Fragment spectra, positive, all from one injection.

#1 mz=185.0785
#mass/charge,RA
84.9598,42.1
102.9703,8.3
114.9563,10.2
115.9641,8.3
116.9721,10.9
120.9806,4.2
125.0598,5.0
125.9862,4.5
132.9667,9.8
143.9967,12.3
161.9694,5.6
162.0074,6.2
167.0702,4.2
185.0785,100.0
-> Ion formula C7H14NaO4+; adduct and structure open. Another ion of the same compound would help confirm this. RT = 160 s

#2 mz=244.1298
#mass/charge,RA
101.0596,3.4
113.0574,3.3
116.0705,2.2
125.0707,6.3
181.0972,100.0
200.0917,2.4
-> Tentative composition C10H18N3O4+. Estimated probability 0.76. RT = 154 s.
Peaks:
  m/z 125.0707 C6H9N2O+ (loss of C4H9NO3)
  m/z 181.0972 C9H13N2O2+ (loss of CH5NO2)

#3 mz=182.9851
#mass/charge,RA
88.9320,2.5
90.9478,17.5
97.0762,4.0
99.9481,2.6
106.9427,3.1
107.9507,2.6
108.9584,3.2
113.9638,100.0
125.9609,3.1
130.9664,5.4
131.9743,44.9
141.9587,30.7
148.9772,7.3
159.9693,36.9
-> Reads as inorganic or metal-containing ion. Estimated probability 0.80. RT = 114 s

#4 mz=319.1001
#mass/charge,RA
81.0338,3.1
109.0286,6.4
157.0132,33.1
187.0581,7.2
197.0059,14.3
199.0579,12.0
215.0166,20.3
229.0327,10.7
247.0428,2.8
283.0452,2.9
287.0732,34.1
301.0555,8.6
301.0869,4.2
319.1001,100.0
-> Likely formula C11H20O9 ([M+Na]+, ion C11H20NaO9+). Estimated probability 0.82. RT = 116 s.
Peaks:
  m/z 81.0338 C5H5O+
  m/z 109.0286 C6H5O2+
  m/z 157.0132 C6H5O5+ (loss of C5H15NaO4)
  m/z 187.0581 C6H12NaO5+ (loss of C5H8O4)
  m/z 199.0579 C7H12NaO5+ (loss of C4H8O4)
  m/z 215.0166 C6H8NaO7+ (loss of C5H12O2)
  m/z 229.0327 C7H10NaO7+ (loss of C4H10O2)
  m/z 247.0428 C7H12NaO8+ (loss of C4H8O)
  m/z 287.0732 C10H16NaO8+ (loss of CH4O)
  m/z 319.1001 precursor

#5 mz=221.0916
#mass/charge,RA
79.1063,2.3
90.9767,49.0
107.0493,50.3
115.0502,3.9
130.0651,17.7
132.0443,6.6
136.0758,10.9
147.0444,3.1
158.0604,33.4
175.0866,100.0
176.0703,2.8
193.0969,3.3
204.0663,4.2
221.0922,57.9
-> Tentative composition C11H13N2O3+. The call may need more than this one scan. Estimated probability 0.79. RT = 150 s.
Structure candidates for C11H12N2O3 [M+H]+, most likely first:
  Oxindolylalanine, NC(CC1C(=O)Nc2ccccc21)C(=O)O (35%)
  O=C(O)C1CC2c3ccccc3NOC2N1 (3%)
  other (62%)
Peaks:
  m/z 107.0493 C7H7O+ (loss of C4H6N2O2)
  m/z 130.0651 C9H8N+ (loss of C2H5NO3)
  m/z 132.0443 C8H6NO+ (loss of C3H7NO2)
  m/z 136.0758 C8H10NO+ (loss of C3H3NO2)
  m/z 158.0604 C10H8NO+ (loss of CH5NO2)
  m/z 175.0866 C10H11N2O+ (loss of CH2O2)
  m/z 204.0663 C11H10NO3+ (loss of NH3)
  m/z 221.0922 precursor

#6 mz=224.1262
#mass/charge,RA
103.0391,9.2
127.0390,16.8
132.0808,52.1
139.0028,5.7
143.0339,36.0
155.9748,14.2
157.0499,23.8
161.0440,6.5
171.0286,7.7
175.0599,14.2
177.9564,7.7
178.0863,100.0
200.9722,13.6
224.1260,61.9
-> Tentative composition C10H19NNaO3+. RT = 96 s

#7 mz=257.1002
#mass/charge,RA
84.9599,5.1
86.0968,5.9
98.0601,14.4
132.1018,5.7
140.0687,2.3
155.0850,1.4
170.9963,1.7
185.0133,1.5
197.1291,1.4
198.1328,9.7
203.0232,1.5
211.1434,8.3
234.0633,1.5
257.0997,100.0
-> By mass alone: 155.0850 C12H11+, 98.0601 C5H8NO+, 86.0968 C5H12N+. Possible markers: 86.0968 (leucine or isoleucine immonium). No confident formula. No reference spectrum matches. RT = 140 s

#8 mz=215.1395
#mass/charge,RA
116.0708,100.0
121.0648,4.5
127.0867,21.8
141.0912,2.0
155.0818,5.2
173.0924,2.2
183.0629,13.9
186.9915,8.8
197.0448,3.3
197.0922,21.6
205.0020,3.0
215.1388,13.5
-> Likely formula C10H18N2O3 ([M+H]+, ion C10H19N2O3+). Estimated probability 0.77. RT = 133 s.
Peaks:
  m/z 116.0708 C5H10NO2+ (loss of C5H9NO)
  m/z 121.0648 C8H9O+ (loss of C2H10N2O2)
  m/z 127.0867 C6H11N2O+ (loss of C4H8O2)
  m/z 155.0818 C7H11N2O2+ (loss of C3H8O)
  m/z 215.1388 precursor

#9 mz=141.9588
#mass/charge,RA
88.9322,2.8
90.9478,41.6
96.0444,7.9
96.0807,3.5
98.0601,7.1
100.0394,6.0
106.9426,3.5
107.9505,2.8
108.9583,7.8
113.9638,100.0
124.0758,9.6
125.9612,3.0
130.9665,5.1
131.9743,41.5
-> Probably not a sample metabolite as such: iron adduct ion, FeC3H4NO2+. Estimated probability 0.97. RT = 142 s

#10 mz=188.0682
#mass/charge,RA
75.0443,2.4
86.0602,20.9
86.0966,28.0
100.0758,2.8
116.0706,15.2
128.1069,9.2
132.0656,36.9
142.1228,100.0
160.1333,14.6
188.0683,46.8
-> By mass alone: 132.0656 C5H10NO3+, 116.0706 C5H10NO2+, 86.0602 C4H8NO+. No confident formula. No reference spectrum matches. RT = 97 s

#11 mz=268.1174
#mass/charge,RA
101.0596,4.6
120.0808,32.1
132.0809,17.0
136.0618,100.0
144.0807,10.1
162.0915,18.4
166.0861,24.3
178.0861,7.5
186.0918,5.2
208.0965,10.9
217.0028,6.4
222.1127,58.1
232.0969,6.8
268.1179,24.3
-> Likely formula C13H17NO5 ([M+H]+, ion C13H18NO5+). Class: Carboxylic acids and derivatives. Estimated probability 0.93. RT = 112 s.
Peaks:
  m/z 101.0596 C5H9O2+ (loss of C8H9NO3)
  m/z 120.0808 C8H10N+ (loss of C5H8O5)
  m/z 132.0809 C9H10N+ (loss of C4H8O5)
  m/z 144.0807 C10H10N+ (loss of C3H8O5)
  m/z 162.0915 C10H12NO+ (loss of C3H6O4)
  m/z 166.0861 C9H12NO2+ (loss of C4H6O3)
  m/z 178.0861 C10H12NO2+ (loss of C3H6O3)
  m/z 186.0918 C12H12NO+ (loss of CH6O4)
  m/z 208.0965 C11H14NO3+ (loss of C2H4O2)
  m/z 222.1127 C12H16NO3+ (loss of CH2O2)
  m/z 232.0969 C13H14NO3+ (loss of 2 H2O)
  m/z 268.1179 precursor

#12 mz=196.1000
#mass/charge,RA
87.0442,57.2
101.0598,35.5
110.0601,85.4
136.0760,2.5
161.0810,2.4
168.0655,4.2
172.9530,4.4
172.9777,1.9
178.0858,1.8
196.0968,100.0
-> Candidate ion formulas, none certain: C7H18NO3S+ 0.87. If right, neutral C7H17NO3S, [M+H]+. Under C7H18NO3S+: fragments: 110.0601 C6H8NO+, 101.0598 C5H9O2+, 87.0442 C4H7O2+. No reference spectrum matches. RT = 107 s

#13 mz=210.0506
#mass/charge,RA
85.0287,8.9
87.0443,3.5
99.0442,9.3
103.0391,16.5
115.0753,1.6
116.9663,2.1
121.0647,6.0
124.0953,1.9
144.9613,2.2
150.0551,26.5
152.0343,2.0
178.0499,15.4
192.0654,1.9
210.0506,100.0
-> By mass alone: 103.0391 C4H7O3+, 99.0442 C5H7O2+, 87.0443 C4H7O2+, 85.0287 C4H5O2+. No confident formula. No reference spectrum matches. RT = 97 s

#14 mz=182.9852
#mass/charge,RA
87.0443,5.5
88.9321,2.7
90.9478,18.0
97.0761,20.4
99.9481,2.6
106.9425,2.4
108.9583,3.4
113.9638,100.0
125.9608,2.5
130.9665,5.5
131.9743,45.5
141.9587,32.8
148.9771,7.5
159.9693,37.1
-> Reads as inorganic or metal-containing ion. Estimated probability 0.80. RT = 154 s

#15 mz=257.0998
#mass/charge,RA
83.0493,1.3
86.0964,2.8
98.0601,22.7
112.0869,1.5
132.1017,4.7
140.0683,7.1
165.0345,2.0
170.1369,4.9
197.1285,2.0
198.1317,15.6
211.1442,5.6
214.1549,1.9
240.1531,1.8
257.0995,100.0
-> By mass alone: 112.0869 C5H10N3+, 98.0601 C5H8NO+, 86.0964 C5H12N+, 83.0493 C5H7O+. No confident formula. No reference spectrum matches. RT = 168 s

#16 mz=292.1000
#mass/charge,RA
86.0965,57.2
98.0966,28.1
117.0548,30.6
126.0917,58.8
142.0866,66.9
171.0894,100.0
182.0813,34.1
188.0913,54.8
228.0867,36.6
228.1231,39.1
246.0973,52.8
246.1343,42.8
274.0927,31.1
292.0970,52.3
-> By mass alone: 142.0866 C7H12NO2+, 126.0917 C7H12NO+, 117.0548 C5H9O3+, 98.0966 C6H12N+, 86.0965 C5H12N+. Possible markers: 86.0965 (leucine or isoleucine immonium). Candidate ion formulas, none certain: C15H18NO3S+ 0.45; C9H19NNaO8+ 0.36. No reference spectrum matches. RT = 146 s

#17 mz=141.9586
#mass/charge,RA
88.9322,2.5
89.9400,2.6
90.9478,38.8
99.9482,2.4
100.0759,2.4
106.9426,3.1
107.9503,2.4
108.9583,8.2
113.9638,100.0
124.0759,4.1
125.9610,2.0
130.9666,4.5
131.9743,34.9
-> Reads as inorganic or metal-containing ion. Estimated probability 0.80. RT = 163 s

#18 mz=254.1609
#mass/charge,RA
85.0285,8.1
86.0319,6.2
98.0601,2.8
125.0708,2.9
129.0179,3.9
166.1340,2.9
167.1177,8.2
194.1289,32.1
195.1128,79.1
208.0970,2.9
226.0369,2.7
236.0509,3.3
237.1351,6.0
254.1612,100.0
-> Tentatively Verpacamide A, NC(N)=NCCCC1NC(=O)C2CCCN2C1=O or a related isomer (C11H19N5O2, [M+H]+). Class: Carboxylic acids and derivatives. Estimated probability 0.58. RT = 95 s.
Structure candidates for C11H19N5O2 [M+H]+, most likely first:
  Verpacamide A, NC(N)=NCCCC1NC(=O)C2CCCN2C1=O (58%)
  other (42%)
Peaks:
  m/z 85.0285 C4H5O2+ (loss of C7H15N5)
  m/z 167.1177 C9H15N2O+ (loss of C2H5N3O)
  m/z 194.1289 C10H16N3O+ (loss of CH4N2O)
  m/z 195.1128 C10H15N2O2+ (loss of CH5N3)
  m/z 237.1351 C11H17N4O2+ (loss of NH3)
  m/z 254.1612 precursor

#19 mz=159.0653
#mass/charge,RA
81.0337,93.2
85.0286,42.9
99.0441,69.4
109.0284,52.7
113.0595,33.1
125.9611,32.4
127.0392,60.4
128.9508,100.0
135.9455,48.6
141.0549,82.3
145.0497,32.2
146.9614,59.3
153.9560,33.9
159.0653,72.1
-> Losses from the precursor: H2O to 141.0549, CH4O to 127.0392, CH2O2 to 113.0595, C2H4O2 to 99.0441. By mass alone: 141.0549 C7H9O3+, 127.0392 C6H7O3+, 99.0441 C5H7O2+, 85.0286 C4H5O2+, 81.0337 C5H5O+. No confident formula. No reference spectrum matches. RT = 115 s

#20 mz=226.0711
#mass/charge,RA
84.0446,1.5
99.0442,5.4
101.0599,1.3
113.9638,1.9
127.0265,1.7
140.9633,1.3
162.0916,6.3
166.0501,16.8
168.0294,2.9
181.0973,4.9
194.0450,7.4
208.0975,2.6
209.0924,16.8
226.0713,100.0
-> Tentative composition C10H12NO5+. The call may need more than this one scan. RT = 128 s

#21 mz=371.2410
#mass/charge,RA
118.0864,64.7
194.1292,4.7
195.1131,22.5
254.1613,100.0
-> By mass alone: 118.0864 C5H12NO2+. No confident formula. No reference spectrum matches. RT = 143 s

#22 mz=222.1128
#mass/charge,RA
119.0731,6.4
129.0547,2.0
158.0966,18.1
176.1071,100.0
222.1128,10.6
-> Tentatively 2-(2-oxopropylamino)-3-phenylpropanoic acid, CC(=O)CNC(Cc1ccccc1)C(=O)O (C12H15NO3, [M+H]+). Estimated probability 0.55. RT = 155 s.
Structure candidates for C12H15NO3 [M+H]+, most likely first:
  2-(2-oxopropylamino)-3-phenylpropanoic acid, CC(=O)CNC(Cc1ccccc1)C(=O)O (55%)
  other (45%)
Peaks:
  m/z 158.0966 C11H12N+ (loss of CH2O2 + H2O)
  m/z 176.1071 C11H14NO+ (loss of CH2O2)
  m/z 222.1128 precursor

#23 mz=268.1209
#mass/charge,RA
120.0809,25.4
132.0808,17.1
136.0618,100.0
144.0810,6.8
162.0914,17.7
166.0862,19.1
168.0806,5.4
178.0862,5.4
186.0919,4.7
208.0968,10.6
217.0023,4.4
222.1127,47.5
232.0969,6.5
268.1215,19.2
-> Likely formula C13H17NO5 ([M+H]+, ion C13H18NO5+). Estimated probability 0.72. RT = 111 s.
Peaks:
  m/z 120.0809 C8H10N+ (loss of C5H8O5)
  m/z 132.0808 C9H10N+ (loss of C4H8O5)
  m/z 144.0810 C10H10N+ (loss of C3H8O5)
  m/z 162.0914 C10H12NO+ (loss of C3H6O4)
  m/z 166.0862 C9H12NO2+ (loss of C4H6O3)
  m/z 168.0806 C12H10N+ (loss of CH8O5)
  m/z 178.0862 C10H12NO2+ (loss of C3H6O3)
  m/z 186.0919 C12H12NO+ (loss of CH6O4)
  m/z 208.0968 C11H14NO3+ (loss of C2H4O2)
  m/z 222.1127 C12H16NO3+ (loss of CH2O2)
  m/z 232.0969 C13H14NO3+ (loss of 2 H2O)

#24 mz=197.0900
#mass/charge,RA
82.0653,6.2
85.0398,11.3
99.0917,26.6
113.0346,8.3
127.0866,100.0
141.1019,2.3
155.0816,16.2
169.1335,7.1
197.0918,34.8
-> Likely formula C9H12N2O3 ([M+H]+, ion C9H13N2O3+). Estimated probability 0.88. RT = 160 s.
Peaks:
  m/z 82.0653 C5H8N+ (loss of C4H5NO3)
  m/z 85.0398 C3H5N2O+ (loss of C6H8O2)
  m/z 99.0917 C5H11N2+ (loss of C4H2O3)
  m/z 113.0346 C4H5N2O2+ (loss of C5H8O)
  m/z 127.0866 C6H11N2O+ (loss of C3H2O2)
  m/z 155.0816 C7H11N2O2+ (loss of C2H2O)
  m/z 197.0918 precursor

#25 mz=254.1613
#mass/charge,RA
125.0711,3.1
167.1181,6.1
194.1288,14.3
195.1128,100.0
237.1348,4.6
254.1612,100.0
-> Tentatively Verpacamide A, NC(N)=NCCCC1NC(=O)C2CCCN2C1=O or a related isomer (C11H19N5O2, [M+H]+). Class: Carboxylic acids and derivatives. Estimated probability 0.60. RT = 123 s.
Structure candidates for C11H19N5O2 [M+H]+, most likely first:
  Verpacamide A, NC(N)=NCCCC1NC(=O)C2CCCN2C1=O (60%)
  other (40%)
Peaks:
  m/z 167.1181 C9H15N2O+ (loss of C2H5N3O)
  m/z 194.1288 C10H16N3O+ (loss of CH4N2O)
  m/z 195.1128 C10H15N2O2+ (loss of CH5N3)
  m/z 237.1348 C11H17N4O2+ (loss of NH3)
  m/z 254.1612 precursor

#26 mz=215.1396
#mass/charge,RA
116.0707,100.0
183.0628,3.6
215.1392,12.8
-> Likely formula C10H18N2O3 ([M+H]+, ion C10H19N2O3+). Estimated probability 0.81. RT = 110 s.
Peaks:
  m/z 116.0707 C5H10NO2+ (loss of C5H9NO)
  m/z 215.1392 precursor

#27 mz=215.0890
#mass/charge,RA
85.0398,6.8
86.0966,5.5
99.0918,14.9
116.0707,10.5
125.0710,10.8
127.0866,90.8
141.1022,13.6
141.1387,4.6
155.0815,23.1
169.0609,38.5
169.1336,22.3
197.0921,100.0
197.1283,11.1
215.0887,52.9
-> Tentative composition C8H16NaO5+. Another ion of the same compound would help confirm this. Much of the strong signal is not assigned to this ion. RT = 164 s

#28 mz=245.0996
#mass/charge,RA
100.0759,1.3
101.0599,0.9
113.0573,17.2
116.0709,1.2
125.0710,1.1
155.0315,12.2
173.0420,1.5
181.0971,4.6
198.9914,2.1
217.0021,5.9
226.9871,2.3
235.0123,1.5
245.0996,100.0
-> Likely formula C9H18O6 ([M+Na]+, ion C9H18NaO6+). Estimated probability 0.89. RT = 118 s.
Structure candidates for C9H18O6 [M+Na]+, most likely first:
  CC(O)C(C)OC1OCC(O)C(O)C1O (in silico) (13%)
  other (87%)
Peaks:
  m/z 101.0599 C5H9O2+ (loss of C4H9NaO4)
  m/z 113.0573 C4H10NaO2+ (loss of C5H8O4)
  m/z 155.0315 C5H8NaO4+ (loss of C4H10O2)
  m/z 173.0420 C5H10NaO5+ (loss of C4H8O)
  m/z 245.0996 precursor

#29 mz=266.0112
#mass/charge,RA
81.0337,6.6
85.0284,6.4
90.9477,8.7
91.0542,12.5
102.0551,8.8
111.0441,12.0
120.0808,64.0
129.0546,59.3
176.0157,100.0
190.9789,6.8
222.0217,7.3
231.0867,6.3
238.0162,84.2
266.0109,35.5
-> Probably not a sample metabolite as such: iron adduct ion, FeC10H12NO4+. Estimated probability 0.74. RT = 99 s

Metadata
Source: Serratia plymuthica
MS platform: Q-Exactive
Preparation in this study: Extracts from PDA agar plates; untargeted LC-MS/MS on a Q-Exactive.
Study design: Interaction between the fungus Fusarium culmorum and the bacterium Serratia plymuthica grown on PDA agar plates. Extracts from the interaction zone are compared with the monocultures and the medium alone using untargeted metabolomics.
Medium: PDA agar
Treatment: monoculture
Title: Fusarium - Serratia Interaction
